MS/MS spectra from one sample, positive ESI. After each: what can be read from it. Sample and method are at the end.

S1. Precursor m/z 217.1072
peak_list = {82.0653: 4, 83.0494: (17, "C5H7O+"), 83.0859: 3, 85.0653: 2, 89.0236: 2, 89.0600: (7, "C4H9O2+"), 97.0290: 2, 100.0760: 4, 101.0599: (13, "C5H9O2+"), 110.0602: 3, 111.0442: (67, "C6H7O2+"), 111.0805: 2, 112.0752: 2, 113.0599: 3, 126.0913: 2, 127.0757: (4, "C7H11O2+ (C3H6O3 lost)"), 128.0709: 9, 129.0548: (22, "C6H9O3+ (C4H8O2 lost)"), 129.1027: 5, 138.0910: 3, 140.0713: 2, 147.0660: 2, 155.0705: (100, "C8H11O3+ (C2H6O2 lost)"), 157.0972: 3, 158.0818: 3, 164.0713: 4, 168.1013: 2, 172.0969: 8, 173.0811: (96, "C8H13O4+ (C2H4O lost)"), 175.1078: 5, 182.0813: 25, 199.0965: (8, "C10H15O4+ (H2O lost)"), 199.1127: 4, 200.0919: 17, 217.1071: (61, "C10H17O5+ precursor")}
Interpretation: [M+H]+ of C10H16O5; a weak lead is Lactone G (AA-DEG), O=C1CCCCC(=O)OCCOCCO1 or something close to it. Retention time: 1.1 min.
Structure candidates for C10H16O5 [M+H]+, most likely first: Lactone G (AA-DEG), O=C1CCCCC(=O)OCCOCCO1 42%; none of these 58%

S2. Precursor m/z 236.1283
peak_list = {97.0286: (1, "C5H5O2+"), 98.0599: (1, "C5H8NO+"), 110.0604: (1, "C6H8NO+"), 111.0441: (2, "C6H7O2+"), 126.0548: (1, "C6H8NO2+"), 129.0547: (1, "C6H9O3+"), 159.0654: 7, 162.0907: (1, "C10H12NO+ (C3H6O2 lost)"), 168.0643: 1, 172.1125: (2, "C12H14N+ (CH2O2 + H2O lost)"), 176.1067: (3, "C11H14NO+ (C2H4O2 lost)"), 180.0646: 1, 186.0755: 1, 190.0867: (1, "C11H12NO2+ (C2H6O lost)"), 190.1221: (2, "C12H16NO+ (CH2O2 lost)"), 192.1025: (2, "C11H14NO2+ (C2H4O lost)"), 200.1067: (1, "C13H14NO+ (2 H2O lost)"), 204.0866: 1, 218.0812: 2, 218.1181: (5, "C13H16NO2+ (H2O lost)"), 236.1281: (100, "C13H18NO3+ precursor")}
Interpretation: Ion formula C13H18NO3+; adduct and structure open. Retention time: 1.1 min.

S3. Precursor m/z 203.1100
peak_list = {79.0542: 2, 81.0334: 2, 81.0700: (7, "C6H9+"), 83.0490: 2, 95.0487: 3, 95.0856: (18, "C7H11+"), 97.0650: (11, "C6H9O+"), 99.0442: (100, "C5H7O2+"), 111.0799: 3, 113.0956: 3, 123.0436: 4, 123.0806: (9, "C8H11O+ (C2H8OS lost)"), 140.0708: 14, 140.0814: 3, 141.0540: 3, 141.0911: (42, "C8H13O2+ (C2H6S lost)"), 158.0806: 3, 186.1113: 3, 203.1091: (34, "C10H19O2S+ precursor")}
Interpretation: Best ion formula, uncertain: C10H19O2S+. Retention time: 1.1 min.

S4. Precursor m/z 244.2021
peak_list = {83.0856: 3, 98.0966: (4, "C6H12N+"), 99.0998: 2, 100.0760: 3, 100.1122: (79, "C6H14N+"), 111.0440: 3, 114.0915: (6, "C6H12NO+"), 117.1388: (4, "C6H17N2+"), 128.0706: (4, "C6H10NO2+"), 131.1180: 3, 199.1086: 2, 208.1526: 2, 209.1652: (27, "C12H21N2O+ (H2O + NH3 lost)"), 226.1637: 8, 227.1477: 3, 227.1756: (24, "C12H23N2O2+ (NH3 lost)"), 244.2019: (100, "C12H26N3O2+ precursor")}
Interpretation: Tentatively N'-(6-aminohexyl)hexanediamide, NCCCCCCNC(=O)CCCCC(N)=O (C12H25N3O2, [M+H]+). Retention time: 1.2 min.
Structure candidates for C12H25N3O2 [M+H]+, most likely first: N'-(6-aminohexyl)hexanediamide, NCCCCCCNC(=O)CCCCC(N)=O 51%; none of these 49%

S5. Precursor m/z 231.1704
peak_list = {83.0856: 3, 87.0442: 3, 98.0604: 2, 100.0755: (4, "C5H10NO+"), 100.1121: (97, "C6H14N+"), 101.0596: 3, 111.0442: (4, "C6H7O2+"), 114.0550: 3, 115.0389: (4, "C5H7O3+"), 117.1387: (36, "C6H17N2+"), 129.0548: 3, 129.1022: 2, 140.0709: 10, 195.1494: (37, "C11H19N2O+ (2 H2O lost)"), 196.1326: (4, "C11H18NO2+ (H2O + NH3 lost)"), 201.0694: 2, 213.1257: 2, 213.1596: (11, "C11H21N2O2+ (H2O lost)"), 214.0505: 2, 214.1438: (7, "C11H20NO3+ (NH3 lost)"), 231.1706: (100, "C11H23N2O3+ precursor")}
Interpretation: Likely 5-(6-aminohexylamino)-5-oxopentanoic acid, NCCCCCCNC(=O)CCCC(=O)O (C11H22N2O3, [M+H]+). Likely class: Fatty Acyls. Retention time: 1.3 min.
Structure candidates for C11H22N2O3 [M+H]+, most likely first: 5-(6-aminohexylamino)-5-oxopentanoic acid, NCCCCCCNC(=O)CCCC(=O)O 71%; none of these 29%

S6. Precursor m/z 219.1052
peak_list = {83.0495: (4, "C5H7O+"), 85.0650: (67, "C5H9O+"), 95.0489: 2, 97.0649: (21, "C6H9O+"), 97.1328: 2, 101.0600: (14, "C5H9O2+"), 115.0394: (6, "C5H7O3+"), 125.0597: (14, "C7H9O2+ (C3H10OS lost)"), 129.0549: (5, "C6H9O3+ (C4H10S lost)"), 129.1101: 2, 132.0656: 3, 135.0474: (20, "C5H11O2S+ (C5H8O lost)"), 155.0709: (3, "C8H11O3+ (C2H8S lost)"), 157.0861: (4, "C8H13O3+ (C2H6S lost)"), 159.0918: 9, 172.9427: 6, 175.0858: 3, 190.9538: 6, 191.0498: 4, 195.9584: 3, 201.0987: 2, 202.0986: 6, 202.1229: 4, 219.1041: (100, "C10H19O3S+ precursor")}
Interpretation: Best ion formula, uncertain: C10H19O3S+. Retention time: 1.5 min.

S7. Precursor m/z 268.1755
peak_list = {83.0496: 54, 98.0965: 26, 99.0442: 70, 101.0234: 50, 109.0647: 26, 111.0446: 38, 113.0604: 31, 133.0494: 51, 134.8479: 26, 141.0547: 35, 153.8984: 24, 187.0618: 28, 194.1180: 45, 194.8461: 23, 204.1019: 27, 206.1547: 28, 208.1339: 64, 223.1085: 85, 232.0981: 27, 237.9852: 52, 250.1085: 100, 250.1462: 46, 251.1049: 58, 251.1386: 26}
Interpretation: Best ion formula, uncertain: C11H26NO6+. The call may need more than this one scan. Retention time: 1.5 min.

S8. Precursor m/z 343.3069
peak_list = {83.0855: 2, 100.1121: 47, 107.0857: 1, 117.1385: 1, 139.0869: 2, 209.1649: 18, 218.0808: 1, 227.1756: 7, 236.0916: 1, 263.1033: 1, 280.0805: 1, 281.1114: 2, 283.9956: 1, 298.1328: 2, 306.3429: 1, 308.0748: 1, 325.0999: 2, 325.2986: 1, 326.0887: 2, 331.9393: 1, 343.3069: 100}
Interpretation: Candidate ion formulas, none certain: C18H39N4O2+ 0.55. If right, neutral C18H38N4O2, [M+H]+. If C18H39N4O2+: fragment formulas: 227.1756 C12H23N2O2+, 100.1121 C6H14N+. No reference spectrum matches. Retention time: 1.6 min.

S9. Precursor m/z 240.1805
peak_list = {89.0598: (47, "C4H9O2+"), 107.0704: (4, "C4H11O3+"), 133.0860: 29, 151.0966: (5, "C6H15O4+ (C4H11NO lost)"), 177.1124: (6, "C8H17O4+ (C2H9NO lost)"), 195.1228: (100, "C8H19O5+ (C2H7N lost)")}
Interpretation: Likely 3,6,9,12-Tetraoxatetradecan-1-ol, CCOCCOCCOCCOCCO (C10H22O5, [M+NH4]+). Likely class: Organooxygen compounds. Retention time: 1.8 min.
Structure candidates for C10H22O5 [M+NH4]+, most likely first: 3,6,9,12-Tetraoxatetradecan-1-ol, CCOCCOCCOCCOCCO 73%; none of these 27%

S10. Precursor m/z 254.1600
peak_list = {81.0336: (5, "C5H5O+"), 87.0442: (19, "C4H7O2+"), 89.0600: (33, "C4H9O2+"), 90.9765: 4, 99.0443: 4, 101.0598: 3, 103.0392: (12, "C4H7O3+"), 107.0705: (8, "C4H11O3+"), 111.0440: (9, "C6H7O2+"), 149.0235: 100, 152.0712: 3, 155.0335: 7, 162.0913: 4, 163.0971: (22, "C7H15O4+ (C3H9NO2 lost)"), 164.1069: 4, 176.0702: 5, 178.0867: 4, 180.1384: 3, 190.0859: 6, 191.0912: (8, "C8H15O5+ (C2H9NO lost)"), 195.0784: 3, 208.1335: 5, 209.1025: (41, "C8H17O6+ (C2H7N lost)"), 218.1178: 6, 236.0904: 16, 236.1300: 10, 237.1231: 5}
Interpretation: Best ion formula, uncertain: C10H24NO6+. Retention time: 1.9 min.

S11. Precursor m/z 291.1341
peak_list = {95.0493: 1, 102.0551: 1, 110.0603: (1, "C6H8NO+"), 113.0600: (1, "C6H9O2+"), 119.0855: (2, "C9H11+"), 124.0757: 1, 125.0707: (1, "C6H9N2O+"), 131.0695: (1, "C6H11O3+"), 136.0758: (1, "C8H10NO+"), 137.0707: (2, "C7H9N2O+"), 140.0702: (1, "C7H10NO2+"), 145.0650: (8, "C10H9O+"), 151.0751: 1, 151.0862: (1, "C8H11N2O+"), 153.1013: 1, 161.1073: (2, "C10H13N2+"), 168.0656: 1, 169.0975: (6, "C8H13N2O2+"), 179.0817: (12, "C9H11N2O2+"), 181.0964: (2, "C9H13N2O2+"), 193.0974: (7, "C10H13N2O2+ (C5H6O2 lost)"), 211.1083: (4, "C10H15N2O3+ (C5H4O lost)"), 218.0811: 1, 228.1025: (3, "C14H14NO2+ (CH5NO2 lost)"), 231.1131: (1, "C13H15N2O2+ (C2H4O2 lost)"), 231.1337: 1, 241.1198: 1, 245.1280: (2, "C14H17N2O2+ (CH2O2 lost)"), 247.1434: 1, 249.1208: 1, 249.1447: 19, 255.1128: (6, "C15H15N2O2+ (2 H2O lost)"), 256.0979: (5, "C15H14NO3+ (H2O + NH3 lost)"), 273.1233: (25, "C15H17N2O3+ (H2O lost)"), 273.1454: 1, 291.1337: (100, "C15H19N2O4+ precursor")}
Interpretation: C15H19N2O4+; most likely C15H18N2O4 as [M+H]+. No structure assigned. Retention time: 1.9 min.

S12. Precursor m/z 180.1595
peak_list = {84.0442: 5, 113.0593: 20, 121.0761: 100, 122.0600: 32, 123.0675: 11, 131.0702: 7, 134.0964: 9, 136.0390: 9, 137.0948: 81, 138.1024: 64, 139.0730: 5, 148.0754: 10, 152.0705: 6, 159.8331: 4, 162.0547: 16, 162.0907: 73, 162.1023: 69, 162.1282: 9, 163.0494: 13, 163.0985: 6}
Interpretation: No confident formula. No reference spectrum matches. Retention time: 2.0 min.

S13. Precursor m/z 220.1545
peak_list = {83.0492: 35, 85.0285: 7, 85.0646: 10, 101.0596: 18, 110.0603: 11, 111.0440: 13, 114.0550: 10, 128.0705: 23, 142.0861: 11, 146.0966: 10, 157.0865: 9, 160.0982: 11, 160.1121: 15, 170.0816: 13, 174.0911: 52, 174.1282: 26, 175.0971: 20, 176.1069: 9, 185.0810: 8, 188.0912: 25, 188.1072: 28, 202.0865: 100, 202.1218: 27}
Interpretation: Ion formula C10H22NO4+; adduct and structure open. Another ion of the same compound would help confirm this. Retention time: 2.0 min.

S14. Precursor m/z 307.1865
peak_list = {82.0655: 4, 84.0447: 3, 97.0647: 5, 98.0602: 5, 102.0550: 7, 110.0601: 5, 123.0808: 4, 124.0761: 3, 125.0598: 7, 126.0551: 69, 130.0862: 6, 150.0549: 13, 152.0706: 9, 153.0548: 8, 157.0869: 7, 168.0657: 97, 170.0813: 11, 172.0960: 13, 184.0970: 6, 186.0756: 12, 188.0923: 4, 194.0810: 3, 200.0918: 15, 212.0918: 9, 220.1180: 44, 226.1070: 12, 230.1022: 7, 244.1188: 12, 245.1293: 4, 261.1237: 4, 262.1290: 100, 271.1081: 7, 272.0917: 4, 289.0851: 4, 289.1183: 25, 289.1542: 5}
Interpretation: Losses from the precursor: C2H7N to 262.1290. Fragments with one fitting formula: 130.0862 C6H12NO2+, 125.0598 C7H9O2+, 102.0550 C4H8NO2+, 98.0602 C5H8NO+, 97.0647 C6H9O+. No confident formula. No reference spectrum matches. Retention time: 2.1 min.

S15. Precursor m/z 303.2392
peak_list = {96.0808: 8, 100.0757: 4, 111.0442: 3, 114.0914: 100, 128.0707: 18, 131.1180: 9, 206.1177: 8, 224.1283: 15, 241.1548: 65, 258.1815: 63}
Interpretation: Losses from the precursor: C2H7N to 258.1815. Candidate ion formulas, none certain: C14H31N4O3+ 0.52. If right, neutral C14H30N4O3, [M+H]+. If C14H31N4O3+: fragments: 258.1815 C12H24N3O3+, 131.1180 C6H15N2O+, 128.0707 C6H10NO2+, 114.0914 C6H12NO+, 96.0808 C6H10N+. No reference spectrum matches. Retention time: 2.2 min.

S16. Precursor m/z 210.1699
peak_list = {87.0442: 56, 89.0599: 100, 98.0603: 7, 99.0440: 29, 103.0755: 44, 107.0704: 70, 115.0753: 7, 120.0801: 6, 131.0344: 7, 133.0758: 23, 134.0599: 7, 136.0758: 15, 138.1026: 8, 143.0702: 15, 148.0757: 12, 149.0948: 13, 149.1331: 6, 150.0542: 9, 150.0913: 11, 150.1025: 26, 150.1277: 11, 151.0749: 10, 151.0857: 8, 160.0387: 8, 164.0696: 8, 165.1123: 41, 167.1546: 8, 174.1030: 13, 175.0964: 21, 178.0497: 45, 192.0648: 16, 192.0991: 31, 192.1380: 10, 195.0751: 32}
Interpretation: Losses from the precursor: C2H7N to 165.1123. Fragments with one fitting formula: 167.1546 C10H19N2+, 165.1123 C7H17O4+, 150.1025 C8H12N3+, 138.1026 C7H12N3+, 107.0704 C4H11O3+. No confident formula. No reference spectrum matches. Retention time: 2.2 min.

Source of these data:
Source given for the study: environmental samples
Instrument: Q Exactive
Run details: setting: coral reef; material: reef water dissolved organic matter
Data set: Moorea2021 Diel PearlJam Recharge
Keywords: Coral reefs, DOM
